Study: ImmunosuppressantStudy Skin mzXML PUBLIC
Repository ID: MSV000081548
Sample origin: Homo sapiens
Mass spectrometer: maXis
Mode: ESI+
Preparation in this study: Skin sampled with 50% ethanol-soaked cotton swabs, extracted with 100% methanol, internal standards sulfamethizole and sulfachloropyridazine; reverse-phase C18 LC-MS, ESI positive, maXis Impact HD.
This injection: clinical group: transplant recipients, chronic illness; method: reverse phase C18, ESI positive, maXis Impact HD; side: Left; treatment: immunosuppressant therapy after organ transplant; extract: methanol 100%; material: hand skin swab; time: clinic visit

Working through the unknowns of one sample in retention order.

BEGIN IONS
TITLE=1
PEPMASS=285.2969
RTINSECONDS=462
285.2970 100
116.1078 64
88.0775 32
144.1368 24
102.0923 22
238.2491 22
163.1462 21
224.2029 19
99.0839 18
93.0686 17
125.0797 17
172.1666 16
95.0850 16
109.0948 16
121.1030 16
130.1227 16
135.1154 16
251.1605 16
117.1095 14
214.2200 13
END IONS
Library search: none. No confident formula.

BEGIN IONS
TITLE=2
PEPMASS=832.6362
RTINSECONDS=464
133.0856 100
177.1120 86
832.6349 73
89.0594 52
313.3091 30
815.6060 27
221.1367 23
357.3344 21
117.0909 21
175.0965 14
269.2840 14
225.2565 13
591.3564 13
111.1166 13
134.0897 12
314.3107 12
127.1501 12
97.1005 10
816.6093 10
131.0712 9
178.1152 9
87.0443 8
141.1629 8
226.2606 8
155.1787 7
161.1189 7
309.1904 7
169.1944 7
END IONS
C42H90NO14+; most likely C42H86O14 as [M+NH4]+. No structure assigned. (p = 0.81).
Peak formulas, by exact mass: m/z 87.0443 C4H7O2+ | m/z 89.0594 C4H9O2+ | m/z 97.1005 C7H13+ | m/z 111.1166 C8H15+ | m/z 117.0909 C6H13O2+ | m/z 131.0712 C6H11O3+ | m/z 141.1629 C10H21+ | m/z 155.1787 C11H23+ | m/z 169.1944 C12H25+ | m/z 175.0965 C8H15O4+ | m/z 225.2565 C16H33+ | m/z 269.2840 C18H37O+ | m/z 309.1904 C14H29O7+ | m/z 313.3091 C20H41O2+ | m/z 357.3344 C22H45O3+ | m/z 591.3564 C26H55O14+ | m/z 815.6060 C42H87O14+ | m/z 832.6349 C42H90NO14+ precursor
Possible structures for C42H86O14 [M+NH4]+ (probability): 0.26 CCCCCCCCCCCCCCCCOCCOCCOCCOCCOCCOCCOCCOCCOCCOCCOCCOCCOCCO | 0.74 something else

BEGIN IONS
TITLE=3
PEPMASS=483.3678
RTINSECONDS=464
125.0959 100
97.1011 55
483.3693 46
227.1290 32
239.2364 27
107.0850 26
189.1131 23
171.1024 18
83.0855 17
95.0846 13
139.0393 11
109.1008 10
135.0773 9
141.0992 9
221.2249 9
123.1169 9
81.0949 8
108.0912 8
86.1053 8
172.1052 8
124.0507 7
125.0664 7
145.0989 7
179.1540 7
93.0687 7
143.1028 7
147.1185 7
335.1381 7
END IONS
Best ion formula, uncertain: C28H51O6+. Possibly formed in the source. (p = 0.63).
Peak formulas, by exact mass: m/z 83.0855 C6H11+ | m/z 95.0846 C7H11+ | m/z 97.1011 C7H13+ | m/z 107.0850 C8H11+ | m/z 109.1008 C8H13+ | m/z 123.1169 C9H15+ | m/z 125.0959 C8H13O+ | m/z 139.0393 C7H7O3+ | m/z 171.1024 C9H15O3+ | m/z 189.1131 C9H17O4+ | m/z 227.1290 C12H19O4+ | m/z 239.2364 C16H31O+ | m/z 483.3693 C28H51O6+ precursor

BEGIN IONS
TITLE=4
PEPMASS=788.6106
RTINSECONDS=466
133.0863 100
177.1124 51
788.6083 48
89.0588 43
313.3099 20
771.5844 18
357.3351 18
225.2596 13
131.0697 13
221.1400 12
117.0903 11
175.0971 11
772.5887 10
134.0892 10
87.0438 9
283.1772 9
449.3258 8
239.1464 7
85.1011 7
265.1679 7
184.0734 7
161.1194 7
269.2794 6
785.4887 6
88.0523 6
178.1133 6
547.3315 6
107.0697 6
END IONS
[M+NH4]+ of C40H82O13; a weak lead is CCCCCCCCCCCCCCCCOCCOCCOCCOCCOCCOCCOCCOCCOCCOCCOCCOCCO or something close to it. (p = 0.51).
Peak formulas, by exact mass: m/z 85.1011 C6H13+ | m/z 87.0438 C4H7O2+ | m/z 89.0588 C4H9O2+ | m/z 107.0697 C4H11O3+ | m/z 117.0903 C6H13O2+ | m/z 131.0697 C6H11O3+ | m/z 175.0971 C8H15O4+ | m/z 221.1400 C13H19NO2+• | m/z 313.3099 C20H41O2+ | m/z 357.3351 C22H45O3+ | m/z 547.3315 C24H51O13+ | m/z 771.5844 C40H83O13+ | m/z 788.6083 C40H86NO13+ precursor
Possible structures for C40H82O13 [M+NH4]+ (probability): 0.35 CCCCCCCCCCCCCCCCOCCOCCOCCOCCOCCOCCOCCOCCOCCOCCOCCOCCO | 0.03 CCCCCCCCCCCCC(CC)COCCOCCOCCOCCOCCOCCOCCOCCOCCOCCOCCOCCO | 0.62 something else

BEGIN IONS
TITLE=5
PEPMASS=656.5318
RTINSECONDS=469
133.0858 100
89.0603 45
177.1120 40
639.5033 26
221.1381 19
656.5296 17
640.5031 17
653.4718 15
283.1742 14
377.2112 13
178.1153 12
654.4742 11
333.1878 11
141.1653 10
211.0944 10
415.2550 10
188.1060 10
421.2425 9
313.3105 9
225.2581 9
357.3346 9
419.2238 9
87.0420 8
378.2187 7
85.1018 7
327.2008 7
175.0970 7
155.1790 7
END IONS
[M+NH4]+ of C34H70O10; a weak lead is CCCCCCCCCCCCCCCCOCCOCCOCCOCCOCCOCCOCCOCCOCCO or something close to it. Class: Organooxygen compounds. (p = 0.52).
Peak formulas, by exact mass: m/z 85.1018 C6H13+ | m/z 155.1790 C11H23+ | m/z 175.0970 C8H15O4+ | m/z 188.1060 C12H14NO+ | m/z 225.2581 C16H33+ | m/z 283.1742 C12H27O7+ | m/z 313.3105 C20H41O2+ | m/z 327.2008 C14H31O8+ | m/z 357.3346 C22H45O3+ | m/z 415.2550 C18H39O10+ | m/z 639.5033 C34H71O10+ | m/z 640.5031 C33H70NO10+ | m/z 656.5296 C34H74NO10+ precursor
Possible structures for C34H70O10 [M+NH4]+ (probability): 0.43 CCCCCCCCCCCCCCCCOCCOCCOCCOCCOCCOCCOCCOCCOCCO | 0.57 something else

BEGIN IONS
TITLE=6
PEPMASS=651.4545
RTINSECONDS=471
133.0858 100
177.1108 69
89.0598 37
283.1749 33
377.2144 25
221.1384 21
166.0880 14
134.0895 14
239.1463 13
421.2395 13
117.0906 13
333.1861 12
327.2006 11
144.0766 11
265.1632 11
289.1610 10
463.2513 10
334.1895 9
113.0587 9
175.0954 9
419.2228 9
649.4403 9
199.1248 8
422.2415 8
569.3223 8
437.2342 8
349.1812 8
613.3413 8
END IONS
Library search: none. No confident formula. Fragments with one fitting formula: 144.0766 C5H10N3O2+, 89.0598 C4H9O2+. Commonly read as 89.0598 (polyethylene glycol unit), though other structures fit.

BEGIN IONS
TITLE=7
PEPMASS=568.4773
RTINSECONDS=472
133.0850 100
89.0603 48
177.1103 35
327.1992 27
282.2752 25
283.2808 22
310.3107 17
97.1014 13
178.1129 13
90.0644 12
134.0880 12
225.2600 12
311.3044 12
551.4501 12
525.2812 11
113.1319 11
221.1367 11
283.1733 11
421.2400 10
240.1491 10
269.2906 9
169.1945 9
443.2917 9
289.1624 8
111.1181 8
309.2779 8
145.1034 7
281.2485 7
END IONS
The ion is C30H66NO8+. This scan alone may not settle the call.

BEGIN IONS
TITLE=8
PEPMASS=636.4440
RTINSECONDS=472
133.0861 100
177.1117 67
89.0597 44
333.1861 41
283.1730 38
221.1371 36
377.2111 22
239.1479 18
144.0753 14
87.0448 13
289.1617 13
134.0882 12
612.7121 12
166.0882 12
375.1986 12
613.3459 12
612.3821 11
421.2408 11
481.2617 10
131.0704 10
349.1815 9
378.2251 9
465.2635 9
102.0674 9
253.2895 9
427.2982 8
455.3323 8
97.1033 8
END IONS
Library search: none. No confident formula. Fragments with one fitting formula: 89.0597 C4H9O2+, 87.0448 C4H7O2+. Commonly read as 89.0597 (polyethylene glycol unit), though other structures fit.

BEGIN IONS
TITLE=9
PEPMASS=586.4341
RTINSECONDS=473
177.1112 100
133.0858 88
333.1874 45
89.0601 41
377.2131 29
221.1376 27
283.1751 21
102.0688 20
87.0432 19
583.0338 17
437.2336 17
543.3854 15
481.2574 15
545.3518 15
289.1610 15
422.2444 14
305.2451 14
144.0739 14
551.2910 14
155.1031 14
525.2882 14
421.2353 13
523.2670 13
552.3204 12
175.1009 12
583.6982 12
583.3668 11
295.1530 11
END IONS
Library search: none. No confident formula. Fragments with one fitting formula: 89.0601 C4H9O2+, 87.0432 C4H7O2+. Commonly read as 89.0601 (polyethylene glycol unit), though other structures fit.

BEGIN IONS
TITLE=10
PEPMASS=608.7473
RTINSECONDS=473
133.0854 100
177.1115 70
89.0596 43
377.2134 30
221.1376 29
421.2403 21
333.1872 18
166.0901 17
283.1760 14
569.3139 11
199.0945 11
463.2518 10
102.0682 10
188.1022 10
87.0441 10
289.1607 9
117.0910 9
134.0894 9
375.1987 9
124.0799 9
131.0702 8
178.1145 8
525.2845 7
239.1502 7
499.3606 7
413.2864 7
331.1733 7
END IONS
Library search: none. No confident formula. Fragments with one fitting formula: 89.0596 C4H9O2+, 87.0441 C4H7O2+. Commonly read as 89.0596 (polyethylene glycol unit), though other structures fit.

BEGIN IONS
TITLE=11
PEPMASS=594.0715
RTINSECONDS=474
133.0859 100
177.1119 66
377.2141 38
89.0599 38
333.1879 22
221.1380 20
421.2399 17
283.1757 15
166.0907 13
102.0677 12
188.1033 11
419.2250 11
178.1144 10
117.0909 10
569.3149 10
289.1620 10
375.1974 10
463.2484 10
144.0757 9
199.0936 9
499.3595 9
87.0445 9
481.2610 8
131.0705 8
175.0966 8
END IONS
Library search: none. No confident formula. Fragments with one fitting formula: 89.0599 C4H9O2+, 87.0445 C4H7O2+. Commonly read as 89.0599 (polyethylene glycol unit), though other structures fit.

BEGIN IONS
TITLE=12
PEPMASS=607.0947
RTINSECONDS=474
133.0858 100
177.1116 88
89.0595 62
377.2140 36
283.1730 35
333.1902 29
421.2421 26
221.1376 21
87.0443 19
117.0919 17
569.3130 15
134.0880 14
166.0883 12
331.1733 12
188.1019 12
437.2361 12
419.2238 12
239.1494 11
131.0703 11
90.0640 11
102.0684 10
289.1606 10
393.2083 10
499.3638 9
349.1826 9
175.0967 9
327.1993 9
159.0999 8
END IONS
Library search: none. No confident formula. Fragments with one fitting formula: 117.0919 C6H13O2+, 89.0595 C4H9O2+, 87.0443 C4H7O2+. Commonly read as 89.0595 (polyethylene glycol unit), though other structures fit.

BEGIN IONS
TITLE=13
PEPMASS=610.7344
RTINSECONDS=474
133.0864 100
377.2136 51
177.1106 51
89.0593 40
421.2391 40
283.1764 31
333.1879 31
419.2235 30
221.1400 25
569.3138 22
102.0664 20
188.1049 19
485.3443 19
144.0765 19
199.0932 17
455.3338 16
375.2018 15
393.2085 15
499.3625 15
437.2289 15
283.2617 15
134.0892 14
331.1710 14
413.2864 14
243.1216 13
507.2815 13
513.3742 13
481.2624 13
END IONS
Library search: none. No confident formula. Fragments with one fitting formula: 144.0765 C5H10N3O2+, 89.0593 C4H9O2+. Commonly read as 89.0593 (polyethylene glycol unit), though other structures fit.

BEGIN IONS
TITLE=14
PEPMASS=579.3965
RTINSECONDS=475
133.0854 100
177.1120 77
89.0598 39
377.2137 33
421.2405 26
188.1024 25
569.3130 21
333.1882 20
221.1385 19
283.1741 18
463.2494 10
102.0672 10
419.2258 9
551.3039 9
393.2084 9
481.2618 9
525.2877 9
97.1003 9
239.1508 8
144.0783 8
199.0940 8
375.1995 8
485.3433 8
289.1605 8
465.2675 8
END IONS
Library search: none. No confident formula. Fragments with one fitting formula: 97.1003 C7H13+, 89.0598 C4H9O2+. Commonly read as 89.0598 (polyethylene glycol unit), though other structures fit.

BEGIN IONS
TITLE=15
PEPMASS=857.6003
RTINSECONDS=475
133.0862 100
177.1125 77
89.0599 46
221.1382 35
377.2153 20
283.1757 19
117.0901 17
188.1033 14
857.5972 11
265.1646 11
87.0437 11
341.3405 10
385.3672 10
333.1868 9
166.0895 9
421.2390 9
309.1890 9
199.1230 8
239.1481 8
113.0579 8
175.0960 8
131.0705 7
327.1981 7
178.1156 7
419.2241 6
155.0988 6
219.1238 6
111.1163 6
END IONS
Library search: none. No confident formula. Fragments with one fitting formula: 111.1163 C8H15+, 89.0599 C4H9O2+, 87.0437 C4H7O2+. Commonly read as 89.0599 (polyethylene glycol unit), though other structures fit.

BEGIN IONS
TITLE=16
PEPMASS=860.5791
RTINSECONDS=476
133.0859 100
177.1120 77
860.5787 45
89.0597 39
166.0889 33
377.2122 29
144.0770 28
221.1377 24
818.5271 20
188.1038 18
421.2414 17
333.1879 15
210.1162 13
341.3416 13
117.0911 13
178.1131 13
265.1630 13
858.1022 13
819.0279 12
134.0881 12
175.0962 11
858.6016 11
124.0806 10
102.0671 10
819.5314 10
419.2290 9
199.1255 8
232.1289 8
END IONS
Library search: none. No confident formula. Fragments with one fitting formula: 89.0597 C4H9O2+. Commonly read as 89.0597 (polyethylene glycol unit), though other structures fit.

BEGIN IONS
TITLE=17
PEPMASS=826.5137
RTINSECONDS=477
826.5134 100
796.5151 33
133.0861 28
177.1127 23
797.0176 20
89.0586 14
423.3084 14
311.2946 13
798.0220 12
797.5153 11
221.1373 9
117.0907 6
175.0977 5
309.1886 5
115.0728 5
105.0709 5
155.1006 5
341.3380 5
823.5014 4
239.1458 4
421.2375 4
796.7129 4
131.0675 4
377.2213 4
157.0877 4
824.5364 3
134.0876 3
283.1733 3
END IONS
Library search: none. No confident formula. Fragments with one fitting formula: 105.0709 C8H9+.

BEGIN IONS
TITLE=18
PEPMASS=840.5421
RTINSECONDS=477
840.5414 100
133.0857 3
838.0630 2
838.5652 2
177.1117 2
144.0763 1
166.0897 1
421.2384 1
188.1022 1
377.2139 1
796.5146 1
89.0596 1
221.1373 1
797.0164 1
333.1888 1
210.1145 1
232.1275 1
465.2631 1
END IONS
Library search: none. No confident formula. Fragments with one fitting formula: 144.0763 C5H10N3O2+, 89.0596 C4H9O2+. Commonly read as 89.0596 (polyethylene glycol unit), though other structures fit.

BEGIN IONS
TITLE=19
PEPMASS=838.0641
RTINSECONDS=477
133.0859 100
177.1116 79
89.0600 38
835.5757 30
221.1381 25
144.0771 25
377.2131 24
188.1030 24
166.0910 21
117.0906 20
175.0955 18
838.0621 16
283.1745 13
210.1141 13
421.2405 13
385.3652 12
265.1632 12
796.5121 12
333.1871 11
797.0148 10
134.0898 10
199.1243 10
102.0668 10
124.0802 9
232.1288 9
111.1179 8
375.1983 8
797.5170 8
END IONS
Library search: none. No confident formula. Fragments with one fitting formula: 111.1179 C8H15+, 89.0600 C4H9O2+. Commonly read as 89.0600 (polyethylene glycol unit), though other structures fit.
